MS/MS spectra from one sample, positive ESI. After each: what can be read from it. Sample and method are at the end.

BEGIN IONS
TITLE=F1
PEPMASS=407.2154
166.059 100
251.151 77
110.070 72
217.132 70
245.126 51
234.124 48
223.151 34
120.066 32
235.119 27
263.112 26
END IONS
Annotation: Low-mass fragments fit 120.066 C4H10NO3+, 110.070 C5H8N3+. Commonly read as 110.070 (histidine immonium), though other structures fit. Retention 3.3 min.

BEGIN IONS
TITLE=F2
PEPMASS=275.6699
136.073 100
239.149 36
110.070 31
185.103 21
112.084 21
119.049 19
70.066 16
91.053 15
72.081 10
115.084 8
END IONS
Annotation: Low-mass fragments fit 72.081 C4H10N+, 70.066 C4H8N+. Commonly read as 70.066 (proline immonium), though other structures fit. Retention 3.2 min.

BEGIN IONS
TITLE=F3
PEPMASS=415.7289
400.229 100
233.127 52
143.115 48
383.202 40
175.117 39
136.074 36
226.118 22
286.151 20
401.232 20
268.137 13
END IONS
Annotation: Not annotated. Retention 3.0 min.

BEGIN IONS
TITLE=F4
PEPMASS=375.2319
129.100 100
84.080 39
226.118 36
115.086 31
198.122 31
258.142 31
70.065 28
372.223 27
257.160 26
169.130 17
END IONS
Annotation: Low-mass fragments fit 115.086 C5H11N2O+, 84.080 C5H10N+, 70.065 C4H8N+. Commonly read as 84.080 (lysine or pipecolate immonium), 70.065 (proline immonium), though other structures fit. Retention 3.2 min.

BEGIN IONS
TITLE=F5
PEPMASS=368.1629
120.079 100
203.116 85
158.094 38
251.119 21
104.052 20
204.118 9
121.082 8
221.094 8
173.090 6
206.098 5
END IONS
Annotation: Tentatively Phe-Met-Ala, CSCCC(NC(=O)C(N)Cc1ccccc1)C(=O)NC(C)C(=O)O or a related isomer (C17H25N3O4S, [M+H]+). Retention 2.9 min.
Candidates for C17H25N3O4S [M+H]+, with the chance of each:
Phe-Met-Ala, CSCCC(NC(=O)C(N)Cc1ccccc1)C(=O)NC(C)C(=O)O, p=64%
none of these, p=36%
Peaks:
m/z 104.052 C4H10NS+
m/z 120.079 C8H10N+
m/z 158.094 C11H12N+
m/z 173.090 C7H13N2O3+
m/z 203.116 C12H15N2O+
m/z 206.098 C12H16NS+
m/z 251.119 C13H19N2OS+

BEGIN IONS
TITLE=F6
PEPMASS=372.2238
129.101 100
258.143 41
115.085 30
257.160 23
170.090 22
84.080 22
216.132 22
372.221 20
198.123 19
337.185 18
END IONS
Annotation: Ion formula probably C16H30N5O5+. Retention 3.2 min.
Candidates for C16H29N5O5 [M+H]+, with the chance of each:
prolylglutaminyllysine, NCCCCC(NC(=O)C(CCC(N)=O)NC(=O)C1CCCN1)C(=O)O, p=16%
Gln-Pro-Lys, NCCCCC(NC(=O)C1CCCN1C(=O)C(N)CCC(N)=O)C(=O)O, p=5%
Pro-Lys-Gln, NCCCCC(NC(=O)C1CCCN1)C(=O)NC(CCC(N)=O)C(=O)O, p=4%
none of these, p=75%
Peaks:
m/z 84.080 C5H10N+
m/z 129.101 C6H13N2O+
m/z 170.090 C7H12N3O2+
m/z 216.132 C9H18N3O3+
m/z 258.143 C11H20N3O4+
m/z 337.185 C16H25N4O4+ loss of H2O + NH3
m/z 372.221 C16H30N5O5+ (precursor)

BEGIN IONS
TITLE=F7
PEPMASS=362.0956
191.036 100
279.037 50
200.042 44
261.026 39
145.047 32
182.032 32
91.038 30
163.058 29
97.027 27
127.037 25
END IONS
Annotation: Losses from the precursor: C6H10O5 to 200.042, C6H12O6 to 182.032. Low-mass fragments fit 91.038 C3H7O3+. Retention 0.4 min.

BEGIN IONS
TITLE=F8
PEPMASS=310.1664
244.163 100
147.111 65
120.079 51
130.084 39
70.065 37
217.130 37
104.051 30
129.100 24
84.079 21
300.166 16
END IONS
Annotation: Low-mass fragments fit 120.079 C8H10N+, 84.079 C5H10N+, 70.065 C4H8N+. Commonly read as 120.079 (phenylalanine immonium), 84.079 (lysine or pipecolate immonium), 70.065 (proline immonium), though other structures fit. Retention 3.4 min.

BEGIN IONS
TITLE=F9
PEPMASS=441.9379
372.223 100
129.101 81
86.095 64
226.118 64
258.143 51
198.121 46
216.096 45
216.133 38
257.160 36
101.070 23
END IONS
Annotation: Low-mass fragments fit 101.070 C4H9N2O+, 86.095 C5H12N+. Commonly read as 86.095 (leucine or isoleucine immonium), though other structures fit. Retention 3.4 min.

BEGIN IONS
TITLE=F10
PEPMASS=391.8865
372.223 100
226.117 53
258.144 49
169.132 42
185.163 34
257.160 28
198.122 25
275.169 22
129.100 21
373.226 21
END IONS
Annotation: Unassigned. Retention 3.2 min.

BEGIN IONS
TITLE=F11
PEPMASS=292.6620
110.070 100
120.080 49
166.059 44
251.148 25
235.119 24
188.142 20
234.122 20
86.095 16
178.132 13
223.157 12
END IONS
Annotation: Low-mass fragments fit 86.095 C5H12N+. Commonly read as 86.095 (leucine or isoleucine immonium), though other structures fit. Retention 3.3 min.

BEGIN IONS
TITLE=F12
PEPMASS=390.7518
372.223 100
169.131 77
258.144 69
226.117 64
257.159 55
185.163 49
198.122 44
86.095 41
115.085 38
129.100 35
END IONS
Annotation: Low-mass fragments fit 115.085 C5H11N2O+, 86.095 C5H12N+. Commonly read as 86.095 (leucine or isoleucine immonium), though other structures fit. Retention 3.3 min.

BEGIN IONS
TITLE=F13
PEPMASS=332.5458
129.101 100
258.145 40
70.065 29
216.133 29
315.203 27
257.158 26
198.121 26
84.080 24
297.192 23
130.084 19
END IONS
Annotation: Low-mass fragments fit 84.080 C5H10N+, 70.065 C4H8N+. Commonly read as 84.080 (lysine or pipecolate immonium), 70.065 (proline immonium), though other structures fit. Retention 3.2 min.

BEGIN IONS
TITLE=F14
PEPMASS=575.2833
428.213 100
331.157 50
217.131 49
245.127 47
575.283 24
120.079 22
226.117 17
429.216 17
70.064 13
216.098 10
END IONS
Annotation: [M+H]+ of C27H38N6O8; probably NC(=O)CCC(NC(=O)C1CCCN1C(=O)C1CCCN1C(=O)C(N)Cc1ccccc1)C(=O)NC(CO)C(=O)O or a near isomer. Likely class: Polypeptides. Retention 3.0 min.
Candidates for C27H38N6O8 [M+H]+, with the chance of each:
NC(=O)CCC(NC(=O)C1CCCN1C(=O)C1CCCN1C(=O)C(N)Cc1ccccc1)C(=O)NC(CO)C(=O)O, p=75%
none of these, p=25%
Peaks:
m/z 70.064 C4H8N+
m/z 120.079 C8H10N+
m/z 226.117 C10H16N3O3+
m/z 245.127 C14H17N2O2+
m/z 575.283 C27H39N6O8+ (precursor)

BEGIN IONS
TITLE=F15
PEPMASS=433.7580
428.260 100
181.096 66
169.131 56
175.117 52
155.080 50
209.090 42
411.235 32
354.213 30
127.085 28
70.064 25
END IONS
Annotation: Low-mass fragments fit 70.064 C4H8N+. Commonly read as 70.064 (proline immonium), though other structures fit. Retention 3.5 min.

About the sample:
Source given for the study: food metagenome
Mass spectrometer: maXis
Method: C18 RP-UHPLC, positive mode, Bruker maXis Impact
Material: whole milk
Extract: ethanol extraction
Beverage category: milk_cow
Project: GFOP beverage
